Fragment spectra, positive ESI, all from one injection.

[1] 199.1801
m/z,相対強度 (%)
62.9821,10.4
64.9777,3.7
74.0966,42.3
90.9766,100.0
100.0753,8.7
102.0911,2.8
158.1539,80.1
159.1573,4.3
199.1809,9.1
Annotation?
Ion formula probably C11H23N2O+. Confidence 0.89. Retention 544 s.
Peak formulas, by exact mass: 199.1809 = C11H23N2O+ precursor; 158.1539 = C9H20NO+; 100.0753 = C5H10NO+; 74.0966 = C4H12N+

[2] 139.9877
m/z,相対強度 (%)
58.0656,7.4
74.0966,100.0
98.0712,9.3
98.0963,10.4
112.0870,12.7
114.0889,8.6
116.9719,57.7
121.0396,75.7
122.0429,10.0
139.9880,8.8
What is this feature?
No confident formula. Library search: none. Retention 550 s.

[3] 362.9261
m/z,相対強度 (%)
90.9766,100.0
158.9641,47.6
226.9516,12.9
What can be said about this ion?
Likely salt cluster ion: C5H5O10Na6+. Confidence 0.94. Retention 563 s.

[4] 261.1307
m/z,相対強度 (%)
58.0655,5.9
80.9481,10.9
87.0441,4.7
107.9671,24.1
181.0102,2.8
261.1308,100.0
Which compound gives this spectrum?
Ion formula probably C10H22NaO6+. This ion alone may not settle the call. Retention 557 s.

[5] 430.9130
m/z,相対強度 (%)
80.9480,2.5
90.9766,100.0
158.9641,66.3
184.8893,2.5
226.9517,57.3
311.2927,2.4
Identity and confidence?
Likely salt cluster ion: C6H6O12Na7+. Confidence 0.84. Retention 556 s.

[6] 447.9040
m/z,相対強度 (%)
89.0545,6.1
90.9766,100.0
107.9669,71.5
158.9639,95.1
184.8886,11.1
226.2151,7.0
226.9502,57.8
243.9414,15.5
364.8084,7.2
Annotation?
Likely inorganic or metal-containing ion. Confidence 0.80. Retention 558 s.

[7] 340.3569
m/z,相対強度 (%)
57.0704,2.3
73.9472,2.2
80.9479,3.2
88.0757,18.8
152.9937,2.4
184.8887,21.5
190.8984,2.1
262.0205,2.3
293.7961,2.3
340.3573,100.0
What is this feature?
Likely formula C22H45NO ([M+H]+, ion C22H46NO+). Retention 550 s.

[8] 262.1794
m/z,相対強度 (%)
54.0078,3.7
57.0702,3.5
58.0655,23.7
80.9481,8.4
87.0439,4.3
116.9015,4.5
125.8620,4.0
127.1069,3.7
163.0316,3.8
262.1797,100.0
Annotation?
Ion formula probably C16H24NO2+. Confidence 0.77. Retention 562 s.
Chance of each structure for C16H25NO3 [M+H-H2O]+: Axomadol, COc1cccc(C2(O)CC(O)CCC2CN(C)C)c1, p=0.30; something else, p=0.70
Peak formulas, by exact mass: 262.1797 = C16H24NO2+ precursor; 87.0439 = C4H7O2+; 58.0655 = C3H8N+; 57.0702 = C4H9+

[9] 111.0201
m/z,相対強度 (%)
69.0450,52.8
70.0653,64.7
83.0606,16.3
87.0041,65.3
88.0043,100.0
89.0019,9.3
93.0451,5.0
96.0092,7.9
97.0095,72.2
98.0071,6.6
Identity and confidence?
No confident formula. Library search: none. Retention 561 s.

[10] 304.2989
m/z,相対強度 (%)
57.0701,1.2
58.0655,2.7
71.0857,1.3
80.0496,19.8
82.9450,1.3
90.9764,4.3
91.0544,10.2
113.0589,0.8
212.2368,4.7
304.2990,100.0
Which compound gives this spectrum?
[M]+ of C21H38N; a weak lead is Benzododecinium, CCCCCCCCCCCC[N+](C)(C)Cc1ccccc1 or something close to it. Confidence 0.54. Retention 556 s.
Chance of each structure for C21H38N [M]+: Benzododecinium, CCCCCCCCCCCC[N+](C)(C)Cc1ccccc1, p=0.54; Cetylpyridinium, CCCCCCCCCCCCCCCC[n+]1ccccc1, p=0.06; something else, p=0.40
Peak formulas, by exact mass: 304.2990 = C21H38N+ precursor; 212.2368 = C14H30N+; 91.0544 = C7H7+; 80.0496 = C5H6N+; 71.0857 = C5H11+; 58.0655 = C3H8N+; 57.0701 = C4H9+

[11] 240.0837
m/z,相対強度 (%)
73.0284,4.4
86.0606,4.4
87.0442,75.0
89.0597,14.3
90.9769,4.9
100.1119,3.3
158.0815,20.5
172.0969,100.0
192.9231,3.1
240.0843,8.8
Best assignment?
Ion formula probably C9H15NNaO5+. This ion alone may not settle the call. Confidence 0.87. Retention 568 s.
Peak formulas, by exact mass: 240.0843 = C9H15NNaO5+ precursor; 172.0969 = C8H14NO3+; 158.0815 = C7H12NO3+; 89.0597 = C4H9O2+; 87.0442 = C4H7O2+; 86.0606 = C4H8NO+; 73.0284 = C3H5O2+

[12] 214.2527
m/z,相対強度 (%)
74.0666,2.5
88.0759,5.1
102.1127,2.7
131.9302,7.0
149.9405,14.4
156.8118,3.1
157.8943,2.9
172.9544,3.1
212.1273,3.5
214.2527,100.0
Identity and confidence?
Ion formula probably C14H32N+. Retention 544 s.

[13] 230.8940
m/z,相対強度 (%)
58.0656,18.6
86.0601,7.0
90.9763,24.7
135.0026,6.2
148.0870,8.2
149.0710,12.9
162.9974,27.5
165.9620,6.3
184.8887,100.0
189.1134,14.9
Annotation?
Neutral losses: CH2O2 to 184.8887. No confident formula. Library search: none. Retention 542 s.

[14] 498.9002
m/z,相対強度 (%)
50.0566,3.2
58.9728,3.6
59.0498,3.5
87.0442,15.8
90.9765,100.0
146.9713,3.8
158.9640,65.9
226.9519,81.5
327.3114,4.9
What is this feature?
Likely salt cluster ion: C7H3O10F6Na6+. Confidence 0.96. Retention 563 s.

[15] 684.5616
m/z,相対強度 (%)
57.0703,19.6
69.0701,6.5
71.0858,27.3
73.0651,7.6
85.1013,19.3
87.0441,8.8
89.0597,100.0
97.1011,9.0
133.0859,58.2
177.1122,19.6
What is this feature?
[M+NH4]+ of C36H74O10; a weak lead is CCCCCCCCCCCCCCCCCCOCCOCCOCCOCCOCCOCCOCCOCCOCCO or something close to it. Class: Organooxygen compounds. Confidence 0.55. Retention 539 s.
Chance of each structure for C36H74O10 [M+NH4]+: CCCCCCCCCCCCCCCCCCOCCOCCOCCOCCOCCOCCOCCOCCOCCO, p=0.55; something else, p=0.45
Peak formulas, by exact mass: 97.1011 = C7H13+; 87.0441 = C4H7O2+; 85.1013 = C6H13+; 73.0651 = C4H9O+; 71.0858 = C5H11+; 69.0701 = C5H9+; 57.0703 = C4H9+

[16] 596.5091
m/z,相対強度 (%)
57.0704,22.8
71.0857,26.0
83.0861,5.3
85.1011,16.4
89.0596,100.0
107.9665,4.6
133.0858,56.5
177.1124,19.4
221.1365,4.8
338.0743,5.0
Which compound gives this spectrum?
Likely formula C32H66O8 ([M+NH4]+, ion C32H70NO8+). Confidence 0.83. Retention 542 s.
Chance of each structure for C32H66O8 [M+NH4]+: CCCCCCCCCCCCCCCCCCOCCOCCOCCOCCOCCOCCOCCO, p=0.49; something else, p=0.51
Peak formulas, by exact mass: 85.1011 = C6H13+; 83.0861 = C6H11+; 71.0857 = C5H11+; 57.0704 = C4H9+

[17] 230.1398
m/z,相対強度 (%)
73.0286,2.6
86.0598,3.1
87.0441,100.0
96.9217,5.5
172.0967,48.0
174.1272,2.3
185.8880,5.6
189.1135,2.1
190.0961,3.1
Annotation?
Ion formula probably C12H16N5+. This spectrum alone may not be enough to confirm it. Some main peaks are unassigned, so the spectrum may be mixed. Retention 549 s.

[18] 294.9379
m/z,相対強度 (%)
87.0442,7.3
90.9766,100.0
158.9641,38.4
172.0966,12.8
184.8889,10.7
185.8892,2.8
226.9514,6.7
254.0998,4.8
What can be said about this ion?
Likely inorganic or metal-containing ion. Confidence 0.80. Retention 560 s.

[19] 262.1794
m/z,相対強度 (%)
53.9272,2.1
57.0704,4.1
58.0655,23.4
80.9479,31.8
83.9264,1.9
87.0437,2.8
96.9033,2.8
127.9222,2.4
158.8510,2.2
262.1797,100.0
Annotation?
Ion formula probably C16H24NO2+. This scan alone may not settle the call. Retention 541 s.

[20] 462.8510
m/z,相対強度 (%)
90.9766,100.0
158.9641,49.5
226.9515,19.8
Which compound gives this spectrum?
Likely salt cluster ion: C4H8O10Cl2Na6K+. Confidence 0.87. Retention 568 s.

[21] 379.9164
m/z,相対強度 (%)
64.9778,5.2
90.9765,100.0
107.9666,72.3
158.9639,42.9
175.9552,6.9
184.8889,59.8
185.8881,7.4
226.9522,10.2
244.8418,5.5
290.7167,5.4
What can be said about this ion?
Likely inorganic or metal-containing ion. Confidence 0.80. Retention 543 s.

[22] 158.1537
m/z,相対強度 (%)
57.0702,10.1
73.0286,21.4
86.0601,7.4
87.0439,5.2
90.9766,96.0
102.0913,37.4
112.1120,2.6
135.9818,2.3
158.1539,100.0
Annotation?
Ion formula probably C9H20NO+. Retention 540 s.

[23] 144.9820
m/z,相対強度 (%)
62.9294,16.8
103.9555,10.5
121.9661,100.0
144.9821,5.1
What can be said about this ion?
Likely inorganic or metal-containing ion. Confidence 0.80. Retention 561 s.

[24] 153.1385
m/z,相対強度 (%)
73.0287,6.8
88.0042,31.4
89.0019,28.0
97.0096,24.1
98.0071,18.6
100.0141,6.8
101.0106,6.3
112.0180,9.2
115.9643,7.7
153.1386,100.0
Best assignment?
Ion formula probably C9H17N2+. This ion alone may not settle the call. Retention 551 s.

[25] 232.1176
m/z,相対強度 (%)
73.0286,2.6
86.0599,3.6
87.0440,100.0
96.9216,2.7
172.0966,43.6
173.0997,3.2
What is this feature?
Tentatively 2-[acetyl(2-acetyloxyethyl)amino]ethyl acetate, CC(=O)OCCN(CCOC(C)=O)C(C)=O (C10H17NO5, [M+H]+). Confidence 0.52. Retention 564 s.
Chance of each structure for C10H17NO5 [M+H]+: 2-[acetyl(2-acetyloxyethyl)amino]ethyl acetate, CC(=O)OCCN(CCOC(C)=O)C(C)=O, p=0.52; something else, p=0.48
Peak formulas, by exact mass: 172.0966 = C8H14NO3+; 87.0440 = C4H7O2+

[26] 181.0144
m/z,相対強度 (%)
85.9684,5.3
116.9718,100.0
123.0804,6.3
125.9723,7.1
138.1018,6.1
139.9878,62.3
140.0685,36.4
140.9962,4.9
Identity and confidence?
Likely inorganic or metal-containing ion. Confidence 0.80. Retention 566 s.

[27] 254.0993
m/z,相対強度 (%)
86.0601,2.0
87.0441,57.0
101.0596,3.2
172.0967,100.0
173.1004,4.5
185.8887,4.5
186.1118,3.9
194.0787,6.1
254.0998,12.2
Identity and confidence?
Tentatively 2-[acetyl(2-acetyloxyethyl)amino]ethyl acetate, CC(=O)OCCN(CCOC(C)=O)C(C)=O (C10H17NO5, [M+Na]+). Confidence 0.65. Retention 539 s.
Chance of each structure for C10H17NO5 [M+Na]+: 2-[acetyl(2-acetyloxyethyl)amino]ethyl acetate, CC(=O)OCCN(CCOC(C)=O)C(C)=O, p=0.65; something else, p=0.35
Peak formulas, by exact mass: 254.0998 = C10H17NNaO5+ precursor; 194.0787 = C8H13NNaO3+; 172.0967 = C8H14NO3+; 87.0441 = C4H7O2+

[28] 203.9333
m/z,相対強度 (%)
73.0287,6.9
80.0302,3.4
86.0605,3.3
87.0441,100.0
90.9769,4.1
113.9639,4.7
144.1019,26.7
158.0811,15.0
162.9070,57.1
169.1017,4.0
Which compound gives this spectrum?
No confident formula. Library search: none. Retention 557 s.

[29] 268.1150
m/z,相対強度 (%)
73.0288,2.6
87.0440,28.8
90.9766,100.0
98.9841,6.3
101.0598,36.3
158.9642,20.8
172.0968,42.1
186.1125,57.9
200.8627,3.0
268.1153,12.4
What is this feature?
Fragments with one fitting formula: 172.0968 C8H14NO3+, 101.0598 C5H9O2+, 87.0440 C4H7O2+. No confident formula. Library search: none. Retention 552 s.

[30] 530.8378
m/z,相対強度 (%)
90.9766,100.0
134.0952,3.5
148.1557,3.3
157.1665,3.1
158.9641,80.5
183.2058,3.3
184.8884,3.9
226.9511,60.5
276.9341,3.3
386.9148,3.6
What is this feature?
Likely salt cluster ion: C5H9O12Cl2Na7K+. Confidence 0.85. Retention 559 s.

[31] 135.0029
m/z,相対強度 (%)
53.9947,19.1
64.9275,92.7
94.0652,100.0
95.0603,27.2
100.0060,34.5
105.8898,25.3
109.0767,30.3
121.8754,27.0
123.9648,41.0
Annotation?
No confident formula. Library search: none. Retention 561 s.

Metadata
Sample origin: Mus musculus
Mass spectrometer: Q Exactive
Preparation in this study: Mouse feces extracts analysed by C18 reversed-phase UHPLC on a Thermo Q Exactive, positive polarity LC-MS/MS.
Sample metadata: genotype: ob/ob leptin-deficient; medium: normal chow diet; material: feces
Title: SEED - Fpr1
